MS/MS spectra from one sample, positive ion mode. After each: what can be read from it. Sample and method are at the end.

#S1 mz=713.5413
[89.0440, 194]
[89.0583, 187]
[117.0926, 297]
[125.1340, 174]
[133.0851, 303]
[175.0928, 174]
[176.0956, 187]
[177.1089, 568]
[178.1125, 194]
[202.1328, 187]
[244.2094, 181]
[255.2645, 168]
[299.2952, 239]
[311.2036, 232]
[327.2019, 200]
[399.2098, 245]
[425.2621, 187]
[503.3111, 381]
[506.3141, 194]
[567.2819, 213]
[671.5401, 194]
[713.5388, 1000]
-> Best ion formula, uncertain: C37H77O12+. This scan alone may not settle the call. Retention 7.5 min.

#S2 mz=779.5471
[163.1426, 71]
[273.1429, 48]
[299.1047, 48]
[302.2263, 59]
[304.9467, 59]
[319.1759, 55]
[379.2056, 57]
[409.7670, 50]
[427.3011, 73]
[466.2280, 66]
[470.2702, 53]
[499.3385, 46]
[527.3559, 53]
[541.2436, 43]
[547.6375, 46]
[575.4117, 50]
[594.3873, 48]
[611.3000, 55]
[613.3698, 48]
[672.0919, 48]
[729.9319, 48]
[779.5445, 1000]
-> Best ion formula, uncertain: C39H80NaO13+. Another ion of the same compound would help confirm this. Retention 7.6 min.

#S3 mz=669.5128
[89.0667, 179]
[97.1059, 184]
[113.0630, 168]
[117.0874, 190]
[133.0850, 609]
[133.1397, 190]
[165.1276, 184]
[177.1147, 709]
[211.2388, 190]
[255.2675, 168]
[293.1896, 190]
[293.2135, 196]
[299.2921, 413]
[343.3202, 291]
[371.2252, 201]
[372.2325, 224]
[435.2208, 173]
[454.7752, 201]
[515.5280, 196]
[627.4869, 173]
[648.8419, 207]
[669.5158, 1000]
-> Fragments: 299.2921 C19H39O2+, 133.0850 C6H13O3+. Best ion formula, uncertain: C35H73O11+. Much of the strong signal is not assigned to this ion. Retention 7.6 min.

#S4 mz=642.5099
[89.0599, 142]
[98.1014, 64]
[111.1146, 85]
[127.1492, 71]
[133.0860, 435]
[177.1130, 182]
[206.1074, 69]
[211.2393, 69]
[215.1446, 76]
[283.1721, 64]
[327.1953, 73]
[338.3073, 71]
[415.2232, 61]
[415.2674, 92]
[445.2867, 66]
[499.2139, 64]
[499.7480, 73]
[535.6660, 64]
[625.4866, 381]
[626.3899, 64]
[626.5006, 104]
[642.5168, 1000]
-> Mass differences fit NH3 to 625.4866. Likely formula C33H68O10 ([M+NH4]+, ion C33H72NO10+). This scan alone may not settle the call. Confidence 0.77. Retention 7.6 min.
Possible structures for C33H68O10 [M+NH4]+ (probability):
- CCCCCCCCCCCCCCCOCCOCCOCCOCCOCCOCCOCCOCCOCCO: 38%
- CCCCCCCCOCCOCCOCCOCCOCCOCCOCCOCCOCCOCCCCCCC: 3%
- none of these: 59%

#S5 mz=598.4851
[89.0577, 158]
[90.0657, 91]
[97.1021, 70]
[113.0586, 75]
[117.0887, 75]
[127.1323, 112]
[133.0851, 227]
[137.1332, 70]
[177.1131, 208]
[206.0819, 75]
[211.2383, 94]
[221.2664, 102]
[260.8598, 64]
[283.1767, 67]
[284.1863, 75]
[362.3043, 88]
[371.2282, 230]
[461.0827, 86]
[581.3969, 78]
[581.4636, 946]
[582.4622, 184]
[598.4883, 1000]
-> Mass differences fit NH3 to 581.4636. Likely formula C31H64O9 ([M+NH4]+, ion C31H68NO9+). This scan alone may not settle the call. Confidence 0.74. Retention 7.6 min.
Possible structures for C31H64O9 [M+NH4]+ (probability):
- CCCCCCCCCCCCCCCOCCOCCOCCOCCOCCOCCOCCOCCO: 37%
- none of these: 63%

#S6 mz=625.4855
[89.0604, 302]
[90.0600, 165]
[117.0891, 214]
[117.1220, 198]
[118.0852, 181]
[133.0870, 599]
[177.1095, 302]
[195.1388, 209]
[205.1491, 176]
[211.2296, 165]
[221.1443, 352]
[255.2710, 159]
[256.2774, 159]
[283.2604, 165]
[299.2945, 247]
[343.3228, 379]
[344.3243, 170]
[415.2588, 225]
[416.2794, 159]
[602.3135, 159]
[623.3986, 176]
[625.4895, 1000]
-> Best ion formula, uncertain: C33H69O10+. Another ion of the same compound would help confirm this. Much of the strong signal is not assigned to this ion. Retention 7.6 min.

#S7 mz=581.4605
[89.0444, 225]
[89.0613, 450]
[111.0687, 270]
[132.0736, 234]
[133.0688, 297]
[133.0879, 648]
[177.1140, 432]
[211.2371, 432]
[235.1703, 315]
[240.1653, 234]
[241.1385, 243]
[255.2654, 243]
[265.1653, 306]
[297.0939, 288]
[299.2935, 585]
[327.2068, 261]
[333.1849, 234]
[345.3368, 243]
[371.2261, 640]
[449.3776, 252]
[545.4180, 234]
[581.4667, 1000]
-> Composition C31H65O9+; not identified further. This scan alone may not settle the call. Much of the strong signal is not assigned to this ion. Retention 7.6 min.

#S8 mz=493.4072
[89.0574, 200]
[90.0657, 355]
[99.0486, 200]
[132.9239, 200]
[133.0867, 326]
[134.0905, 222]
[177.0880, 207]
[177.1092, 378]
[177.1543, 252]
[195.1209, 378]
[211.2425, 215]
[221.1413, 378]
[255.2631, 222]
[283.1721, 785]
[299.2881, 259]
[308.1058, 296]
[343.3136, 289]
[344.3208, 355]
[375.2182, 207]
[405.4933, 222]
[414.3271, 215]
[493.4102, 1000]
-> Composition C27H57O7+; not identified further. This scan alone may not settle the call. Much of the strong signal is not assigned to this ion. Retention 7.7 min.

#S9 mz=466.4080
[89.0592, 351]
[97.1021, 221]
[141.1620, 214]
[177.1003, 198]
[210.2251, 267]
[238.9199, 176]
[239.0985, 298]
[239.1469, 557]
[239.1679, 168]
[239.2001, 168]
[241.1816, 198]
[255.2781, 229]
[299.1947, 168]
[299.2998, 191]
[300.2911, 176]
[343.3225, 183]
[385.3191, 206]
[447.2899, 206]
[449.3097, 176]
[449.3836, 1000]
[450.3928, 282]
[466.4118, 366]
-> Mass differences fit NH3 to 449.3836. Best ion formula, uncertain: C25H56NO6+. This scan alone may not settle the call. Retention 7.7 min.

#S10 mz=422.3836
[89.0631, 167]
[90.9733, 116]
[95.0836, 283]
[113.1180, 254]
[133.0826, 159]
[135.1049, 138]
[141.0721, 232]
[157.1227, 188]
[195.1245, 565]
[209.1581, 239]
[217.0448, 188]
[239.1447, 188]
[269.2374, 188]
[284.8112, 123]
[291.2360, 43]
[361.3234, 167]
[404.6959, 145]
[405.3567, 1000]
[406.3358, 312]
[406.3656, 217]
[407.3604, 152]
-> Mass differences fit NH3 to 405.3567. Best ion formula, uncertain: C23H52NO5+. This scan alone may not settle the call. Much of the strong signal is not assigned to this ion. Retention 7.7 min.

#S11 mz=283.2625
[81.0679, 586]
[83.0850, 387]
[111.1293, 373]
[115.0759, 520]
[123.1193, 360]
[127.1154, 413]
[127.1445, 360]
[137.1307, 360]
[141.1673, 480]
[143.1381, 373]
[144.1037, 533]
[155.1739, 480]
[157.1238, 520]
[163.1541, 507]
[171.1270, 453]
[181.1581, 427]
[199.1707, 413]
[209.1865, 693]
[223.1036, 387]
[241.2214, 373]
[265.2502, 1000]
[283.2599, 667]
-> Mass differences fit H2O to 265.2502. Peaks explained: 265.2502 C18H33O+, 199.1707 C12H23O2+, 181.1581 C12H21O+, 157.1238 C9H17O2+, 115.0759 C6H11O2+, 83.0850 C6H11+. Best ion formula, uncertain: C18H35O2+. Much of the strong signal is not assigned to this ion. Retention 7.7 min.

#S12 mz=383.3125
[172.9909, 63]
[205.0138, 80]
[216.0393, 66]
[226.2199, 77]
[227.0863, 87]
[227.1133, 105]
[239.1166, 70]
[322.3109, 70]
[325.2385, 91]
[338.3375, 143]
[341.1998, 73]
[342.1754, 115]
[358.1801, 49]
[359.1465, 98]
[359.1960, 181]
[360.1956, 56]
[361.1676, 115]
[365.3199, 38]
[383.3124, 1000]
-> Composition C21H44NaO4+; not identified further. Another ion of the same compound would help confirm this. Retention 7.7 min.

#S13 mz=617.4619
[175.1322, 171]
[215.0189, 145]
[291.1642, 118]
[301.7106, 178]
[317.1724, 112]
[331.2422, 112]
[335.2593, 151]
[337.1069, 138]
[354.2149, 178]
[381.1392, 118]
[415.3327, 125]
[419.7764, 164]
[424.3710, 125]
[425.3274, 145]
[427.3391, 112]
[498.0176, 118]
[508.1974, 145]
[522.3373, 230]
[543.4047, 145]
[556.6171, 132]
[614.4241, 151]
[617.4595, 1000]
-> Best ion formula, uncertain: C32H66NaO9+. Another ion of the same compound would help confirm this. Retention 7.8 min.

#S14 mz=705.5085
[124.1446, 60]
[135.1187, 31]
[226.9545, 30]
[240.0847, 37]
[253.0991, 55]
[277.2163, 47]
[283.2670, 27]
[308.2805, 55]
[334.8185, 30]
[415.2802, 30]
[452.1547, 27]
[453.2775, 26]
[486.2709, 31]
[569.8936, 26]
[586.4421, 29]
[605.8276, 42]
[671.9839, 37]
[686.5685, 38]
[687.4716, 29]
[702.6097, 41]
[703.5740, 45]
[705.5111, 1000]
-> Best ion formula, uncertain: C36H74NaO11+. Another ion of the same compound would help confirm this. Retention 7.9 min.

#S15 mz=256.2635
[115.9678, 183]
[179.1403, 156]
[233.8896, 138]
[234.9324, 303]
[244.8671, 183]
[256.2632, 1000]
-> Best ion formula, uncertain: C16H34NO+. Retention 7.9 min.

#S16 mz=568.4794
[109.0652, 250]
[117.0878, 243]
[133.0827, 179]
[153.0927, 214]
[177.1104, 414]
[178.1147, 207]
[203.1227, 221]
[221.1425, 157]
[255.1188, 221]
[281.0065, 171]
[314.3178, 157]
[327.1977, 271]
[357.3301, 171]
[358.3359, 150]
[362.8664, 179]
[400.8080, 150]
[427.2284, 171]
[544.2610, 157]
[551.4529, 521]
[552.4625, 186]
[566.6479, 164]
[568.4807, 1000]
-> Mass differences fit NH3 to 551.4529. Main product ions: 551.4529 C30H63O8+, 327.1977 C14H31O8+. Best ion formula, uncertain: C30H66NO8+. Retention 7.9 min.

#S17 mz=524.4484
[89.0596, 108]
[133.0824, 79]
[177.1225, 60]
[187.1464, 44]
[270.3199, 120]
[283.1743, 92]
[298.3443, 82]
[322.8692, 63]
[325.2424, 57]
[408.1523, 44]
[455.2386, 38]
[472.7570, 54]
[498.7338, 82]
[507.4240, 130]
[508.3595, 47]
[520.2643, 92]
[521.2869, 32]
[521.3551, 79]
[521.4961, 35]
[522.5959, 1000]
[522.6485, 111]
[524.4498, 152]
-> Mass differences fit NH3 to 507.4240. Low-mass fragments fit 89.0596 C4H9O2+. Formula: undetermined. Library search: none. Retention 8.0 min.

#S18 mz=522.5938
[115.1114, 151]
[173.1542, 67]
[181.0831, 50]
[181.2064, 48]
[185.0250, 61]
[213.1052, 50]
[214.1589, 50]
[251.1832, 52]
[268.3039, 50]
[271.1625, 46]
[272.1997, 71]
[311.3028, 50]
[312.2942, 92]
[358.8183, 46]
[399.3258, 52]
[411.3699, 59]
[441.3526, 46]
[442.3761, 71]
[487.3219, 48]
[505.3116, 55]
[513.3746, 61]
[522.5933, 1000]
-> Best ion formula, uncertain: C36H76N+. This scan alone may not settle the call. Retention 8.2 min.

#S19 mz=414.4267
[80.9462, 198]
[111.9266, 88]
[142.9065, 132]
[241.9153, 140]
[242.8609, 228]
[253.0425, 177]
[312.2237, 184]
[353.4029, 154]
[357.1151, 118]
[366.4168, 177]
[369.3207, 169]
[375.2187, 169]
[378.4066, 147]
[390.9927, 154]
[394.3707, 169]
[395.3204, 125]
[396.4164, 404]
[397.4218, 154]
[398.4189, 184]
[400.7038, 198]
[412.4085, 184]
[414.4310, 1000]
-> Mass differences fit H2O to 396.4164, 2 H2O to 378.4066. Best ion formula, uncertain: C26H56NO2+. This scan alone may not settle the call. Much of the strong signal is not assigned to this ion. Retention 8.2 min.

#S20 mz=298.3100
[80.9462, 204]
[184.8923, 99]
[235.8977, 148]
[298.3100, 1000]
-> Best ion formula, uncertain: C19H40NO+. Retention 8.3 min.

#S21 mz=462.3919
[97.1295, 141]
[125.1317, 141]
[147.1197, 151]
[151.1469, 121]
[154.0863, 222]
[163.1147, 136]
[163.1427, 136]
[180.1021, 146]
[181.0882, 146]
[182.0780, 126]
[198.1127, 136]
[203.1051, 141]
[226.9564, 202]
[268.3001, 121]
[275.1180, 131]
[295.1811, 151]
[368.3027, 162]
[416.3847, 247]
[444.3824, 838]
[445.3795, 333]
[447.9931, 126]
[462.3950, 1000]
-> Mass differences fit H2O to 444.3824, CH2O2 to 416.3847. Low-mass fragments fit 163.1427 C7H19N2O2+, 125.1317 C9H17+. Formula: undetermined. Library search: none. Retention 8.4 min.

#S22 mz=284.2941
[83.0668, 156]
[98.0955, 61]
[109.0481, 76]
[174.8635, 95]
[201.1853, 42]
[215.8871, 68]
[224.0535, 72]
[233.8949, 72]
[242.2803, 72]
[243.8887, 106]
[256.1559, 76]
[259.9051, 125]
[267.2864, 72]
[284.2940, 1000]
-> Best ion formula, uncertain: C18H38NO+. Retention 8.5 min.

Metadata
Organism or sample type: Homo sapiens
Acquired on: maXis
Study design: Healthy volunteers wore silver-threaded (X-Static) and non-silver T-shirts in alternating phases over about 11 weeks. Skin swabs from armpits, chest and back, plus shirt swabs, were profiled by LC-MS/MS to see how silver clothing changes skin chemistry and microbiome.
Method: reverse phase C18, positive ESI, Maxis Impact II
Clinical group: healthy
Time: Week 7
Material: skin swab, armpit
Title: Lululemon clothes study
Tags: clothes, beauty
